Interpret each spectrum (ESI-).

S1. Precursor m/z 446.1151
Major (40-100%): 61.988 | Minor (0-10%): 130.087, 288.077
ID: By mass alone: 130.087 C6H12NO2-. Candidate ion formulas, none certain: C18H26NO8P2- (score 0.08, explains 100%). Collision energy 27.5.

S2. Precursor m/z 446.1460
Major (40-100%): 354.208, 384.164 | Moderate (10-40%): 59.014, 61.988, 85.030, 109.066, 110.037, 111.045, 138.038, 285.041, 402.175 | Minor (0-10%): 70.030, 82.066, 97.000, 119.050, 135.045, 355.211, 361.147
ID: By mass alone: 111.045 C6H7O2-, 109.066 C7H9O-, 85.030 C4H5O2-, 82.066 C5H8N-, 70.030 C3H4NO-, 59.014 C2H3O2-. Collision energy 27.5.

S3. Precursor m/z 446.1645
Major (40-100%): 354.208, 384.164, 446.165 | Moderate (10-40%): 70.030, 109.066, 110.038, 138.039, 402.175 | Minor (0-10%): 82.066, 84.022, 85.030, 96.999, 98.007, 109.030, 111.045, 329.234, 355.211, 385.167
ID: Ion formula probably C23H28NO6S-. (p = 0.58). Collision energy 27.5.
Peaks: m/z 70.030 C3H4NO-; m/z 82.066 C5H8N-; m/z 85.030 C4H5O2-; m/z 96.999 C4H3NS-•; m/z 98.007 C4H4NS-; m/z 109.030 C6H5O2-; m/z 109.066 C7H9O-; m/z 110.038 C6H6O2-•; m/z 111.045 C6H7O2-; m/z 138.039 C7H8NS-; m/z 354.208 C22H28NO3- loss of CO3S; m/z 384.164 C22H26NO3S- loss of CH2O3; m/z 402.175 C22H28NO4S- loss of CO2; m/z 446.165 C23H28NO6S- (precursor)

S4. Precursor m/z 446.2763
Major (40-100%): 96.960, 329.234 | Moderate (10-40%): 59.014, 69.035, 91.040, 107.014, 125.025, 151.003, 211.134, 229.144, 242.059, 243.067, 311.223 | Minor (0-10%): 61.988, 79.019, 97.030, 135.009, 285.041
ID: Ion formula probably C22H40NO8-. (p = 0.51). Collision energy 27.5.
Peaks: m/z 59.014 C2H3O2-; m/z 69.035 C4H5O-; m/z 79.019 C5H3O-; m/z 91.040 C3H7O3-; m/z 97.030 C5H5O2-; m/z 125.025 C6H5O3-; m/z 211.134 C12H19O3-; m/z 229.144 C12H21O4-; m/z 243.067 C14H11O4-; m/z 311.223 C18H31O4- loss of C4H9NO4; m/z 329.234 C18H33O5- loss of C4H7NO3

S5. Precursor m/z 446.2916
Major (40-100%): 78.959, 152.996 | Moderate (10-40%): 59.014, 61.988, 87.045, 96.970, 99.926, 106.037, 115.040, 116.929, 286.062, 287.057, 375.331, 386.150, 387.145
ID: By mass alone: 115.040 C5H7O3-, 87.045 C4H7O2-, 59.014 C2H3O2-. Collision energy 27.5.

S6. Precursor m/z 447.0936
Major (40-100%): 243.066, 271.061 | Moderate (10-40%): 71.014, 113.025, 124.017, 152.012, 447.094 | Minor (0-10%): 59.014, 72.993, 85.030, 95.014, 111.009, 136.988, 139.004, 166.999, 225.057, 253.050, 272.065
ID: Tentatively Dihydrobaicalin, O=C1CC(c2ccccc2)Oc2cc(OC3OC(C(=O)O)C(O)C(O)C3O)c(O)c(O)c21 or a related isomer (C21H20O11, [M-H]-). Class: Flavonoids. (p = 0.52). Collision energy 27.5.
Peaks: m/z 59.014 C2H3O2-; m/z 71.014 C3H3O2-; m/z 72.993 C2HO3-; m/z 85.030 C4H5O2-; m/z 95.014 C5H3O2-; m/z 113.025 C5H5O3-; m/z 124.017 C6H4O3-•; m/z 152.012 C7H4O4-•; m/z 225.057 C14H9O3-; m/z 243.066 C14H11O4-; m/z 253.050 C15H9O4- loss of C6H10O7; m/z 271.061 C15H11O5- loss of C6H8O6; m/z 447.094 C21H19O11- (precursor)
Ranked candidates for C21H20O11 [M-H]-: 0.20 Dihydrobaicalin, O=C1CC(c2ccccc2)Oc2cc(OC3OC(C(=O)O)C(O)C(O)C3O)c(O)c(O)c21; 0.09 O=C1CC(c2ccccc2)Oc2c(O)c(OC3OC(C(=O)O)C(O)C(O)C3O)cc(O)c21; 0.71 not listed

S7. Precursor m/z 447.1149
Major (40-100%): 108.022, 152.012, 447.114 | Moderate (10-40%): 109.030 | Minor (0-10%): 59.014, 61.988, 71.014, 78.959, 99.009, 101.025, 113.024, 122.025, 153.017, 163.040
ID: Tentatively O=C(O)c1cc(OC2OC(CO)C(O)C(O)C2OC2OCC(O)(CO)C2O)ccc1O or a related isomer (C18H24O13, [M-H]-). Class: Organooxygen compounds. (p = 0.64). Collision energy 27.5.
Peaks: m/z 59.014 C2H3O2-; m/z 71.014 C3H3O2-; m/z 108.022 C6H4O2-•; m/z 109.030 C6H5O2-; m/z 152.012 C7H4O4-•; m/z 163.040 C9H7O3-; m/z 447.114 C18H23O13- (precursor)
Ranked candidates for C18H24O13 [M-H]-: 0.64 O=C(O)c1cc(OC2OC(CO)C(O)C(O)C2OC2OCC(O)(CO)C2O)ccc1O; 0.36 not listed

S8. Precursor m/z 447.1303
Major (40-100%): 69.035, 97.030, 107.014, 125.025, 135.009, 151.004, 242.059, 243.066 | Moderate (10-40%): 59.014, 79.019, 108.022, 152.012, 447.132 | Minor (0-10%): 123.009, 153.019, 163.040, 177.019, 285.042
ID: Tentatively CC(=O)OC1C(Oc2ccc(O)cc2C(=O)OCc2ccccc2)OC(CO)C(O)C1O or a related isomer (C22H24O10, [M-H]-). Class: Organooxygen compounds. (p = 0.52). Collision energy 27.5.
Peaks: m/z 59.014 C2H3O2-; m/z 69.035 C4H5O-; m/z 79.019 C5H3O-; m/z 97.030 C5H5O2-; m/z 108.022 C6H4O2-•; m/z 125.025 C6H5O3-; m/z 152.012 C7H4O4-•; m/z 153.019 C7H5O4-; m/z 163.040 C9H7O3-; m/z 177.019 C9H5O4-; m/z 242.059 C14H10O4-•; m/z 243.066 C14H11O4-; m/z 285.042 C15H9O6- loss of C7H14O4; m/z 447.132 C22H23O10- (precursor)

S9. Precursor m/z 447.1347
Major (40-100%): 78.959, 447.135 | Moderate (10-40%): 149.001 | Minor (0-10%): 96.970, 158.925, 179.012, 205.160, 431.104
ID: Ion formula probably C19H29O8P2-. (p = 0.57). Collision energy 27.5.
Peaks: m/z 78.959 O3P-; m/z 96.970 H2O4P-; m/z 149.001 C4H6O4P-; m/z 179.012 C5H8O5P-; m/z 205.160 C14H21O-; m/z 431.104 C18H25O8P2- loss of CH4; m/z 447.135 C19H29O8P2- (precursor)
Ranked candidates for C19H30O8P2 [M-H]-: 0.47 CC(C)(C)c1ccc(OP2(=O)OCC3(COP(=O)(O)OC3)CO2)c(C(C)(C)C)c1; 0.53 not listed

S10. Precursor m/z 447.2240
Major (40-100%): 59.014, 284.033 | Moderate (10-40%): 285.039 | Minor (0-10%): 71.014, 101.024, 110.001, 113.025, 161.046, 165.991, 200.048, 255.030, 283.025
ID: Composition C21H35O10-; not identified further. Collision energy 27.5.

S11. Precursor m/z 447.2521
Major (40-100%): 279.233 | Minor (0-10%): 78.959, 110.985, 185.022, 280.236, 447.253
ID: Tentatively CCCCCC=CCC=CCCCCCCCC(=O)OCC(O)COP(=O)(O)OC or a related isomer (C22H41O7P, [M-H]-). Class: Glycerophospholipids. (p = 0.56). Collision energy 27.5.
Peaks: m/z 78.959 O3P-; m/z 110.985 CH4O4P-; m/z 185.022 C4H10O6P-; m/z 279.233 C18H31O2- loss of C4H9O5P; m/z 447.253 C22H40O7P- (precursor)
Ranked candidates for C22H41O7P [M-H]-: 0.56 CCCCCC=CCC=CCCCCCCCC(=O)OCC(O)COP(=O)(O)OC; 0.06 CCCCCC=CCC=CCCCCCCCC(=O)OC(CO)COP(=O)(O)OC (in silico); 0.38 not listed

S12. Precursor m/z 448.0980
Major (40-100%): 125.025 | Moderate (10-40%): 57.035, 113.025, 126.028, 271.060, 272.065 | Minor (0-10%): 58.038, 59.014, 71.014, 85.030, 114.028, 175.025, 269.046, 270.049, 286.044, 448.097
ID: Mass differences fit C6H8O6 to 272.065. By mass alone: 125.025 C6H5O3-, 113.025 C5H5O3-, 85.030 C4H5O2-, 57.035 C3H5O-. Collision energy 27.5.

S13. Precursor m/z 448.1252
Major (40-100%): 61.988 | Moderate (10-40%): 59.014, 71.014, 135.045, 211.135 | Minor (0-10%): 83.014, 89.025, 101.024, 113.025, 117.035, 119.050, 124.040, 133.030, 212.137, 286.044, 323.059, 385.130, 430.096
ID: By mass alone: 71.014 C3H3O2-, 59.014 C2H3O2-. Collision energy 27.5.

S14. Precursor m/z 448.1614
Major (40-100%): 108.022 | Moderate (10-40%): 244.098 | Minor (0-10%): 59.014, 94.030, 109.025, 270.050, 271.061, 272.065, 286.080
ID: By mass alone: 94.030 C5H4NO-, 59.014 C2H3O2-. Collision energy 27.5.

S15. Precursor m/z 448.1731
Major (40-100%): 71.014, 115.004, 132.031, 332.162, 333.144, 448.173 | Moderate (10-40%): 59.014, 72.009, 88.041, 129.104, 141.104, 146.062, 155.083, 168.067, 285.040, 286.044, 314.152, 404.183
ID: Ion formula probably C21H26N3O8-. (p = 0.58). Collision energy 27.5.
Peaks: m/z 59.014 C2H3O2-; m/z 71.014 C3H3O2-; m/z 72.009 C2H2NO2-; m/z 88.041 C3H6NO2-; m/z 115.004 C4H3O4-; m/z 129.104 C6H13N2O-; m/z 132.031 C4H6NO4-; m/z 141.104 C7H13N2O-; m/z 146.062 C9H8NO-; m/z 155.083 C7H11N2O2-; m/z 168.067 C8H10NO3-; m/z 285.040 C15H9O6- loss of C6H17N3O2; m/z 286.044 C10H10N2O8-•; m/z 314.152 C17H20N3O3- loss of C4H6O5; m/z 332.162 C17H22N3O4- loss of C4H4O4; m/z 404.183 C20H26N3O6- loss of CO2; m/z 448.173 C21H26N3O8- (precursor)
Ranked candidates for C21H27N3O8 [M-H]-: 0.10 CC(O)C(=O)NC(Cc1ccccc1)C(=O)N1CCCC1C(=O)NC(CC(=O)O)C(=O)O (in silico); 0.04 CC(O)C(=O)N1CCCC1C(=O)NC(Cc1ccccc1)C(=O)NC(CC(=O)O)C(=O)O (in silico); 0.86 not listed

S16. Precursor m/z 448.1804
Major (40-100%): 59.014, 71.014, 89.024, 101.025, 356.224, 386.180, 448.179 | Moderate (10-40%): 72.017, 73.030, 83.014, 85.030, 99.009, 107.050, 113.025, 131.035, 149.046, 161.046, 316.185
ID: Candidate ion formulas, none certain: C23H30NO6S- (score 0.81, explains 86%). If right, neutral C23H31NO6S, [M-H]-. Under C23H30NO6S-: peaks explained: 386.180 C22H28NO3S-, 356.224 C22H30NO3-, 161.046 C6H9O5-, 149.046 C5H9O5-, 131.035 C5H7O4-, 113.025 C5H5O3-, 107.050 C7H7O-, 101.025 C4H5O3-, 99.009 C4H3O3-, 89.024 C3H5O3-, 85.030 C4H5O2-, 83.014 C4H3O2-, 73.030 C3H5O2-, 71.014 C3H3O2-, 59.014 C2H3O2-. Collision energy 27.5.

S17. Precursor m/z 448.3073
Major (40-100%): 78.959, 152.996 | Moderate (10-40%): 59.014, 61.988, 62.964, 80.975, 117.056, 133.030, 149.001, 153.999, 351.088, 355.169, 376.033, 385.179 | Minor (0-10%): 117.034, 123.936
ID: By mass alone: 117.056 C5H9O3-, 59.014 C2H3O2-. Collision energy 27.5.

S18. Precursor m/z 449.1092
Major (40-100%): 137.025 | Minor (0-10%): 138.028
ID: Ion formula probably C21H21O11-. (p = 0.85). Collision energy 27.5.
Peaks: m/z 137.025 C7H5O3-

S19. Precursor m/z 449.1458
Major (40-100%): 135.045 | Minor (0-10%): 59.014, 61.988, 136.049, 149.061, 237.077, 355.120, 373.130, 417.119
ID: Ion formula probably C22H25O10-. (p = 0.86). Collision energy 27.5.
Peaks: m/z 59.014 C2H3O2-; m/z 135.045 C8H7O2-; m/z 237.077 C12H13O5-; m/z 355.120 C20H19O6- loss of C2H6O4

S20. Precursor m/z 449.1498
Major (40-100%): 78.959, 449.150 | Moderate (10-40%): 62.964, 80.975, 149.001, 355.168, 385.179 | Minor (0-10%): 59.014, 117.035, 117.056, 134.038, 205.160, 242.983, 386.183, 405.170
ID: Likely formula C19H32O8P2 ([M-H]-, ion C19H31O8P2-). (p = 0.71). Collision energy 27.5.
Peaks: m/z 59.014 C2H3O2-; m/z 78.959 O3P-; m/z 80.975 H2O3P-; m/z 117.035 C8H5O-; m/z 117.056 C5H9O3-; m/z 149.001 C4H6O4P-; m/z 205.160 C14H21O-; m/z 242.983 C5H9O7P2-; m/z 355.168 C18H28O5P- loss of CH3O3P; m/z 449.150 C19H31O8P2- (precursor)

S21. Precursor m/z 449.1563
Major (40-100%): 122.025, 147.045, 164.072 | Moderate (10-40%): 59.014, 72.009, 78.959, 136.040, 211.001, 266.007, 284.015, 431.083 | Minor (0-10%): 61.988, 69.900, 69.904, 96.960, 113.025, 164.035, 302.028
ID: By mass alone: 113.025 C5H5O3-, 72.009 C2H2NO2-, 59.014 C2H3O2-. Collision energy 27.5.

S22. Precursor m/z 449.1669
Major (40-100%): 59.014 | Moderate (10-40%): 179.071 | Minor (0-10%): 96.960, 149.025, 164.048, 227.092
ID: Ion formula probably C19H29O12-. (p = 0.86). Collision energy 27.5.
Peaks: m/z 59.014 C2H3O2-; m/z 149.025 C8H5O3-; m/z 179.071 C10H11O3-; m/z 227.092 C11H15O5-

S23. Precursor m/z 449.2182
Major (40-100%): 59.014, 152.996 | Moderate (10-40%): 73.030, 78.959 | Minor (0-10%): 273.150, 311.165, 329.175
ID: Likely formula C24H34O8 ([M-H]-, ion C24H33O8-). (p = 0.83). Collision energy 27.5.
Peaks: m/z 59.014 C2H3O2-; m/z 73.030 C3H5O2-; m/z 273.150 C17H21O3- loss of C7H12O5; m/z 329.175 C20H25O4- loss of C4H8O4

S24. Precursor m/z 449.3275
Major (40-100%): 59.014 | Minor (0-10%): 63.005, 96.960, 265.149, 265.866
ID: Likely formula C27H46O5 ([M-H]-, ion C27H45O5-). (p = 0.72). Collision energy 27.5.
Peaks: m/z 59.014 C2H3O2-

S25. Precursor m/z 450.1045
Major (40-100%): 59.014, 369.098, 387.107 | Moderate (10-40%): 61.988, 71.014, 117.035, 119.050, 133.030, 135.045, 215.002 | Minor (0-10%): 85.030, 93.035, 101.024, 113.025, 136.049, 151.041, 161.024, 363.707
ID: By mass alone: 113.025 C5H5O3-, 101.024 C4H5O3-, 93.035 C6H5O-, 85.030 C4H5O2-, 71.014 C3H3O2-, 59.014 C2H3O2-. Collision energy 27.5.

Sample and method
Source given for the study: Scutellaria barbata
Mass spectrometer: Q Exactive
Project: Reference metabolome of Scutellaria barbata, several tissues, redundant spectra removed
